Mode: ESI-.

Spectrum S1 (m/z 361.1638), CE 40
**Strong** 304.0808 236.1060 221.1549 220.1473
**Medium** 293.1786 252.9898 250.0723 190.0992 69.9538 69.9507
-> Tentatively CC(C)(C)C1=CC(O)(CCC(=O)O)C=C(C(C)(C)C)C1=O (C17H26O4, [M-H+HCOONa]-). This ion alone may not settle the call. Elutes at 47 s.
Peak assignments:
  236.1060: C13H16O4-•
  221.1549: C14H21O2- (C4H5NaO4 lost)
  220.1473: C14H20O2-•
  190.0992: C12H14O2-•

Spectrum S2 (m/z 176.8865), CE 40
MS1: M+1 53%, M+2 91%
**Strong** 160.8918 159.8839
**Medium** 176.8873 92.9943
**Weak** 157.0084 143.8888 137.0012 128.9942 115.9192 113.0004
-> Reads as inorganic or metal-containing ion. Elutes at 353 s.

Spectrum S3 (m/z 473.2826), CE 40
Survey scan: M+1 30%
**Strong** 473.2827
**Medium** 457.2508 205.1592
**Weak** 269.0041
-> Best ion formula, uncertain: C28H42O4P-. Elutes at 792 s.
Peak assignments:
  473.2827: precursor
  457.2508: C27H38O4P- (CH4 lost)
  205.1592: C14H21O-
Chance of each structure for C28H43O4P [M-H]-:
  CC(C)(C)CC(C)(C)c1ccc(OP(=O)(O)Oc2ccc(C(C)(C)CC(C)(C)C)cc2)cc1 0.33
  other 0.67

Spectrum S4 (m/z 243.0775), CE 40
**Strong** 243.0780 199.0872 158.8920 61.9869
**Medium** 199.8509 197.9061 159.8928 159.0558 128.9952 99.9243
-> Losses from the precursor: CO2 to 199.0872. The spectrum may be mixed. Elutes at 1000 s.

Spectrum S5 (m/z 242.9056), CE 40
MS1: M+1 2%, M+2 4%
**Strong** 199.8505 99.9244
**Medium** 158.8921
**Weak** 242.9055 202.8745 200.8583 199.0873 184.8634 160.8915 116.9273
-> Reads as inorganic or metal-containing ion. Elutes at 1166 s.

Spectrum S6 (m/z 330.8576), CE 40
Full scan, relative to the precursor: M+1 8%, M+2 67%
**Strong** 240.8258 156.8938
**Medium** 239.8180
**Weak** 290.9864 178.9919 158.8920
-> Reads as inorganic or metal-containing ion. Elutes at 1170 s.

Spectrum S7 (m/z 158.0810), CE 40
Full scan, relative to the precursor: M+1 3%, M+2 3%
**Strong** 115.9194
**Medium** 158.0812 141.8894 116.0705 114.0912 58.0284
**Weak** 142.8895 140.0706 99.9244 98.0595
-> Losses from the precursor: C2H2O to 116.0705, CO2 to 114.0912. Elutes at 1196 s.

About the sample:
Source: Mus musculus
Acquired on: Thermo Q Exactive Plus Orbitrap
Preparation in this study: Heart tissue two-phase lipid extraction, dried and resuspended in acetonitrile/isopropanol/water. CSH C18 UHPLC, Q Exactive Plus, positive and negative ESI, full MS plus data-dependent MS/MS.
Method: negative ion mode, reversed phase C18
Time: 8 weeks post-surgery
Material: heart
Genotype: Fgf21 floxed control (wild type)
Treatment: transverse aortic constriction
Dataset: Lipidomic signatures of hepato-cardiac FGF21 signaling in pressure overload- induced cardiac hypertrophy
